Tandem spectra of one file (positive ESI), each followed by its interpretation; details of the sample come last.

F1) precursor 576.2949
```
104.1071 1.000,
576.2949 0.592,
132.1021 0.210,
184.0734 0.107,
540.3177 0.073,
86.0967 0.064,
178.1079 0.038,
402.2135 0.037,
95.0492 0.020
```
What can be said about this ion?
Small ions: 132.1021 C6H14NO2+, 104.1071 C5H14NO+, 86.0967 C5H12N+. Commonly read as 104.1071 (choline), though other structures fit. Eluted at 406 s.

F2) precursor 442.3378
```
117.0911 1.000 = C6H13O2+,
175.1331 0.419 = C9H19O3+,
425.3112 0.144 = C21H45O8+,
233.1751 0.131 = C12H25O4+,
115.0755 0.090 = C6H11O2+,
251.1856 0.062 = C12H27O5+,
99.0806 0.038,
101.0963 0.034,
309.2276 0.026,
291.2168 0.021
```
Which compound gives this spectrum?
[M+NH4]+ of C21H44O8, probably PPG (7), CC(O)COC(C)COC(C)COC(C)COC(C)COC(C)COC(C)CO. Eluted at 413 s.
Structure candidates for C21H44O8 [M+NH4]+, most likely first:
- PPG (7), CC(O)COC(C)COC(C)COC(C)COC(C)COC(C)COC(C)CO (0.76)
- CC(O)COCC(C)OCC(C)OCC(C)OCC(C)OCC(C)OCC(C)O (0.04)
- none of these (0.20)

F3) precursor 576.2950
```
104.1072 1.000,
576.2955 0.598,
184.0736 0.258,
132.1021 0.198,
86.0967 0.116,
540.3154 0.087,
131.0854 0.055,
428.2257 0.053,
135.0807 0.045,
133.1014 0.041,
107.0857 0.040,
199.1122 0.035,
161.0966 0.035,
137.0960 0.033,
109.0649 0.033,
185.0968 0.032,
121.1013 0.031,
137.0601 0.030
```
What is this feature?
Tentative formulas, best first: C26H46N3O9S+ (95% of fragment height); C34H42NO7+ (90% of fragment height). The first would be C26H45N3O9S as [M+H]+. Under C26H46N3O9S+: fragments: 428.2257 C25H34NO3S+, 135.0807 C9H11O+, 133.1014 C10H13+, 132.1021 C6H14NO2+, 131.0854 C10H11+, 104.1072 C5H14NO+, 86.0967 C5H12N+. Eluted at 415 s.

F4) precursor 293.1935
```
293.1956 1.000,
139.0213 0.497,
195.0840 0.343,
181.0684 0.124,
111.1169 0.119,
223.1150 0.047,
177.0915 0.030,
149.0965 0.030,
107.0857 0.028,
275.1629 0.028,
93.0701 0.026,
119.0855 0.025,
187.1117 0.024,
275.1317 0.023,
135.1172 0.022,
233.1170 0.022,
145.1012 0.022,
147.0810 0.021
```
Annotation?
Tentative formulas, best first: C18H29OS+ (83% of fragment height). Small ions: 149.0965 C10H13O+, 111.1169 C8H15+, 107.0857 C8H11+, 93.0701 C7H9+. Eluted at 433 s.

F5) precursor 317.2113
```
299.1643 1.000,
109.1014 0.796 = C8H13+,
119.0857 0.743 = C9H11+,
299.1295 0.707,
271.1700 0.661 = C18H23O2+,
81.0701 0.645 = C6H9+,
157.1015 0.644 = C12H13+,
131.0858 0.583 = C10H11+,
145.1012 0.566 = C11H13+,
299.2009 0.554 = C20H27O2+,
107.0856 0.544 = C8H11+,
135.0805 0.541 = C9H11O+,
169.1013 0.528 = C13H13+,
225.1281 0.527,
171.1171 0.525 = C13H15+,
143.0856 0.521 = C11H11+,
121.1012 0.509 = C9H13+,
95.0858 0.498 = C7H11+
```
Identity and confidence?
Ion formula C20H29O3+; adduct and structure open. Eluted at 439 s.

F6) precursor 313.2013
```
249.1487 1.000 = C15H21O3+,
193.0861 0.531,
151.0756 0.363 = C9H11O2+,
313.2018 0.260 = C17H29O5+ precursor,
281.1748 0.217 = C16H25O4+,
231.1382 0.205 = C15H19O2+,
207.1381 0.204 = C13H19O2+,
147.0807 0.148 = C10H11O+,
295.1920 0.145,
115.0755 0.140 = C6H11O2+,
221.1530 0.112 = C14H21O2+,
213.1277 0.104 = C15H17O+,
189.1280 0.096,
165.0914 0.089 = C10H13O2+,
263.1646 0.087 = C16H23O3+,
203.1430 0.073 = C14H19O+,
123.0808 0.061 = C8H11O+,
175.0751 0.060
```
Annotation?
Likely formula C17H28O5 ([M+H]+, ion C17H29O5+). Eluted at 444 s.
Structure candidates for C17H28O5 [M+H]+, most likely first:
- Arteether, CCOC1OC2OC3(C)CCC4C(C)CCC(C1C)C24OO3 (0.11)
- methyl 9-(2-methoxy-3,4-dimethyl-5-oxofuran-2-yl)nonanoate, COC(=O)CCCCCCCCC1(OC)OC(=O)C(C)=C1C (0.10)
- none of these (0.79)

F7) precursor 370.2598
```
306.1986 1.000,
136.1121 0.832,
338.2253 0.664,
91.0543 0.621 = C7H7+,
131.0857 0.611 = C10H11+,
117.0700 0.603 = C9H9+,
335.1856 0.577,
119.0856 0.539 = C9H11+,
93.0698 0.521 = C7H9+,
183.1168 0.515 = C14H15+,
105.0700 0.508 = C8H9+,
157.1015 0.496 = C12H13+,
143.0858 0.493 = C11H11+,
145.1010 0.461 = C11H13+,
81.0703 0.431 = C6H9+,
171.1170 0.427 = C13H15+,
159.1171 0.409 = C12H15+,
129.0700 0.407 = C10H9+
```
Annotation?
Ion formula C20H36NO5+; adduct and structure open. Eluted at 445 s.

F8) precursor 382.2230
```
347.1832 1.000,
95.0493 0.815 = C6H7O+,
365.1983 0.698,
173.0963 0.686 = C12H13O+,
301.1779 0.614,
161.0963 0.610 = C11H13O+,
174.0997 0.578,
119.0857 0.558 = C9H11+,
329.1729 0.553,
365.1589 0.502,
151.0756 0.500 = C9H11O2+,
319.1888 0.494,
145.1013 0.482 = C11H13+,
319.1517 0.474,
107.0856 0.455 = C8H11+,
93.0700 0.446 = C7H9+,
133.1013 0.423 = C10H13+,
105.0700 0.395 = C8H9+
```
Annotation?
Likely formula C20H28O6 ([M+NH4]+, ion C20H32NO6+). Eluted at 454 s.

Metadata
Source given for the study: Ocean Environmental Samples
Acquired on: Q Exactive
Sample metadata: method: Q Exactive
Data set: 220420 EcoHABMBARI0421 EnvMetabOrbi
MassIVE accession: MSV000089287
